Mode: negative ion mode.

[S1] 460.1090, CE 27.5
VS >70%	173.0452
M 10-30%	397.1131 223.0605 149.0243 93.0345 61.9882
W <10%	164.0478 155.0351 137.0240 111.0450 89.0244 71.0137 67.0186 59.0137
Fragments with one fitting formula: 93.0345 C6H5O-, 71.0137 C3H3O2-, 59.0137 C2H3O2-. Possible markers: 93.0345 (phenolate). Formula: undetermined. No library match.

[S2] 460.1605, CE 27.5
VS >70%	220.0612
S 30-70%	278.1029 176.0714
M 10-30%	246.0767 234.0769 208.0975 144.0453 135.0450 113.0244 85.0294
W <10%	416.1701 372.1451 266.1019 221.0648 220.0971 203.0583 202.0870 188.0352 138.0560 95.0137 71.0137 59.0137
Fragments with one fitting formula: 113.0244 C5H5O3-, 85.0294 C4H5O2-, 71.0137 C3H3O2-, 59.0137 C2H3O2-. Possible markers: 113.0244 (hexuronic acid or hexose fragment). Formula: undetermined. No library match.

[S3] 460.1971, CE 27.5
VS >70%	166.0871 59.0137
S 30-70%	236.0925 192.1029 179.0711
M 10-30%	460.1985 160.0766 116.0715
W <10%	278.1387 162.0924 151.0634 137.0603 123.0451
Fragments with one fitting formula: 162.0924 C10H12NO-, 123.0451 C7H7O2-, 116.0715 C5H10NO2-, 59.0137 C2H3O2-. Formula: undetermined. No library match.

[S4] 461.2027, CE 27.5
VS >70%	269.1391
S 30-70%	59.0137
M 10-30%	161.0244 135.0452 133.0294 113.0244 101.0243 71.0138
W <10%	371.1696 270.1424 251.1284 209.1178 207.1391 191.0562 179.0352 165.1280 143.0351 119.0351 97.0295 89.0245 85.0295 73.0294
Ion C21H33O11-, likely [M-H]- of C21H34O11; structure open. (p = 0.84).
Fragment ions: 207.1391 C13H19O2-; 191.0562 C7H11O6-; 179.0352 C9H7O4-; 161.0244 C9H5O3-; 143.0351 C6H7O4-; 135.0452 C8H7O2-; 133.0294 C8H5O2-; 119.0351 C4H7O4-; 113.0244 C5H5O3-; 101.0243 C4H5O3-; 97.0295 C5H5O2-; 89.0245 C3H5O3-; 85.0295 C4H5O2-; 73.0294 C3H5O2-; 71.0138 C3H3O2-; 59.0137 C2H3O2-

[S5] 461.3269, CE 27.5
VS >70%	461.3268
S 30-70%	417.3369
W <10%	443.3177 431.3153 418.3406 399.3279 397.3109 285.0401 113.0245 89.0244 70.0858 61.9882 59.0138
Ion C28H45O5-, likely [M-H]- of C28H46O5; structure open.

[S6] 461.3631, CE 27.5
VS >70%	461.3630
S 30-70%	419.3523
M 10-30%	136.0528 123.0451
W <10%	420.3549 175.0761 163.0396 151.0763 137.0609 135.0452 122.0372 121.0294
The ion is C29H49O4-. Class: Prenol lipids. (p = 1.00).
Fragment ions: 461.3630 C29H49O4- precursor; 175.0761 C11H11O2-; 151.0763 C9H11O2-; 137.0609 C8H9O2-; 136.0528 C8H8O2-•; 135.0452 C8H7O2-; 123.0451 C7H7O2-; 121.0294 C7H5O2-

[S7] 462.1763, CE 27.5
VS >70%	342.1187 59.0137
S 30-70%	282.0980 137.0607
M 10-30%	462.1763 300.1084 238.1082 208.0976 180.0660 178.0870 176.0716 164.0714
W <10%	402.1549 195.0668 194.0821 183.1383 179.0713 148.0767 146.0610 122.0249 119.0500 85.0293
Fragments with one fitting formula: 148.0767 C9H10NO-, 146.0610 C9H8NO-, 85.0293 C4H5O2-, 59.0137 C2H3O2-. Formula: undetermined. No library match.

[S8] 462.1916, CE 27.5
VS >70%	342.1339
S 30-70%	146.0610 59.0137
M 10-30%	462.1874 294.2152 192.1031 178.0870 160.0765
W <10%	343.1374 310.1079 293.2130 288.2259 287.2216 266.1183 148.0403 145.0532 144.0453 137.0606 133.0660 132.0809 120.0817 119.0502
Fragments with one fitting formula: 148.0403 C8H6NO2-, 59.0137 C2H3O2-. Formula: undetermined. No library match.

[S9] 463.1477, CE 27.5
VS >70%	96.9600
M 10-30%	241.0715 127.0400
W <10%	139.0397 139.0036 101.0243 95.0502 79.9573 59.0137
Fragments with one fitting formula: 127.0400 C6H7O3-, 101.0243 C4H5O3-, 95.0502 C6H7O-, 59.0137 C2H3O2-. Formula candidates: C21H27N4O4S2- 0.23. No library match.

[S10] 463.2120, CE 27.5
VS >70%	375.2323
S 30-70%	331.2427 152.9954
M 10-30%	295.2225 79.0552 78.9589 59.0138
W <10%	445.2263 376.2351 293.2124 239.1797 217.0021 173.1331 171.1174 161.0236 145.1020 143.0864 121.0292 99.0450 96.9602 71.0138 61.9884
Fragments with one fitting formula: 79.0552 C6H7-, 59.0138 C2H3O2-. Formula: undetermined. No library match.

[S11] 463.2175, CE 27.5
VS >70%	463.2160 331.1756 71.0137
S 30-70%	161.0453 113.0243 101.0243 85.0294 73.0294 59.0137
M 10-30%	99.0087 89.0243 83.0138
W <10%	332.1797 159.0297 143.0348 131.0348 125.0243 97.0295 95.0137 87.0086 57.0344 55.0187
Mass differences fit C5H8O4 to 331.1756. Fragments with one fitting formula: 125.0243 C6H5O3-, 113.0243 C5H5O3-, 101.0243 C4H5O3-, 99.0087 C4H3O3-, 95.0137 C5H3O2-, 89.0243 C3H5O3-, 85.0294 C4H5O2-, 83.0138 C4H3O2-, 73.0294 C3H5O2-, 71.0137 C3H3O2-, 59.0137 C2H3O2-, 57.0344 C3H5O-, 55.0187 C3H3O-. Possible markers: 113.0243 (hexuronic acid or hexose fragment), 89.0243 (lactate). Formula: undetermined. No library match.

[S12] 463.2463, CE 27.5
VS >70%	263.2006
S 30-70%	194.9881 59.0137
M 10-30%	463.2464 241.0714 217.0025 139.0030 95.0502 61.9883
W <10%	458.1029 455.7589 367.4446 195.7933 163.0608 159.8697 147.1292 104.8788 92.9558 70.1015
Fragments with one fitting formula: 95.0502 C6H7O-, 59.0137 C2H3O2-. Formula: undetermined. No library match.

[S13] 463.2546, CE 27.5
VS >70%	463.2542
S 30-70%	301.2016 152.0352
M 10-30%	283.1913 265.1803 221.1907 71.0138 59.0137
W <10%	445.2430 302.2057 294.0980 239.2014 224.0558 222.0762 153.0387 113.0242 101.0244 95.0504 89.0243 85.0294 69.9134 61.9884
Ion C22H39O10-, likely [M-H]- of C22H40O10; structure open.

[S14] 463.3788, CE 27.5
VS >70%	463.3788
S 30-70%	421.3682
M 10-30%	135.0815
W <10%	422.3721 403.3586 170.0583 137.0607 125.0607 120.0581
The ion is C29H51O4-.

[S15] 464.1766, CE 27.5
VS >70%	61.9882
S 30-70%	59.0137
Fragments with one fitting formula: 59.0137 C2H3O2-. Formula candidates: C23H32NO5P2- 0.24. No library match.

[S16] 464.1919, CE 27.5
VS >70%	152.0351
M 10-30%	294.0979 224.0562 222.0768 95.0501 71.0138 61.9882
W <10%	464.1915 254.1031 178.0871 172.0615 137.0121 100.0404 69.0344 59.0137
Fragments with one fitting formula: 100.0404 C4H6NO2-, 95.0501 C6H7O-, 71.0138 C3H3O2-, 59.0137 C2H3O2-. Formula: undetermined. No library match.

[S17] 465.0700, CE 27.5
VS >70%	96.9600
Formula candidates: C22H17N4O4S2- 0.33. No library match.

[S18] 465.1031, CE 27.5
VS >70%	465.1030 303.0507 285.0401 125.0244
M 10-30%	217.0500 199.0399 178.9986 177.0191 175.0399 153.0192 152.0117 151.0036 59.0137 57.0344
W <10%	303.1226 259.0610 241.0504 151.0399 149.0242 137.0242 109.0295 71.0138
[M-H]- of C21H22O12; probably Taxifolin 7-glucoside, O=C1c2c(O)cc(OC3OC(CO)C(O)C(O)C3O)cc2OC(c2ccc(O)c(O)c2)C1O or a near isomer. Class: Flavonoids. (p = 0.87).
Fragment ions: 465.1030 C21H21O12- precursor; 259.0610 C14H11O5-; 241.0504 C14H9O4-; 199.0399 C12H7O3-; 177.0191 C9H5O4-; 175.0399 C10H7O3-; 153.0192 C7H5O4-; 152.0117 C7H4O4-•; 151.0399 C8H7O3-; 149.0242 C8H5O3-; 137.0242 C7H5O3-; 125.0244 C6H5O3-; 109.0295 C6H5O2-; 71.0138 C3H3O2-; 59.0137 C2H3O2-; 57.0344 C3H5O-

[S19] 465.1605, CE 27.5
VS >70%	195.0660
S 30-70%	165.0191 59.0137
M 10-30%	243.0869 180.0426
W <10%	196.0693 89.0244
Tentatively COc1cc(C(O)C(O)CO)cc(OC)c1OC1OC(CO)C(O)C(O)C1O or a related isomer (C17H26O11, [M+CH3COO]-). (p = 0.57).
Fragment ions: 195.0660 C10H11O4-; 180.0426 C9H8O4-•; 165.0191 C8H5O4-; 59.0137 C2H3O2-
Candidates for C17H26O11 [M+CH3COO]-, with the chance of each: COc1cc(C(O)C(O)CO)cc(OC)c1OC1OC(CO)C(O)C(O)C1O, p=57%; not listed, p=43%

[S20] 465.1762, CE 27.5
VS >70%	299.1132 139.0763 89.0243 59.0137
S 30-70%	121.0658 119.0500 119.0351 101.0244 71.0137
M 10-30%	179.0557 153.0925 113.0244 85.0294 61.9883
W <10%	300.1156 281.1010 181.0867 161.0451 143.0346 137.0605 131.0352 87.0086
Ion formula probably C23H29O10-. (p = 0.78).
Fragment ions: 181.0867 C10H13O3-; 179.0557 C6H11O6-; 161.0451 C6H9O5-; 153.0925 C9H13O2-; 143.0346 C6H7O4-; 139.0763 C8H11O2-; 137.0605 C8H9O2-; 131.0352 C5H7O4-; 121.0658 C8H9O-; 119.0500 C8H7O-; 119.0351 C4H7O4-; 113.0244 C5H5O3-; 101.0244 C4H5O3-; 89.0243 C3H5O3-; 87.0086 C3H3O3-; 85.0294 C4H5O2-; 71.0137 C3H3O2-; 59.0137 C2H3O2-

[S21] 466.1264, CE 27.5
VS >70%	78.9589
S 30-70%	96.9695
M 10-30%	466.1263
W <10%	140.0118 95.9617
Formula candidates: C21H25NO9P- 0.19. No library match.

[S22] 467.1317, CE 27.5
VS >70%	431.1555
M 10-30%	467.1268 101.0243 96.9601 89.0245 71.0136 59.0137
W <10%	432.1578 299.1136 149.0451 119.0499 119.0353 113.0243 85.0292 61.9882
Mass differences fit HCl to 431.1555. Fragments with one fitting formula: 101.0243 C4H5O3-, 89.0245 C3H5O3-, 71.0136 C3H3O2-, 59.0137 C2H3O2-. Formula: undetermined. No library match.

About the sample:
Organism listed for the study: Osmanthus fragrans
Acquired on: Q Exactive
Title: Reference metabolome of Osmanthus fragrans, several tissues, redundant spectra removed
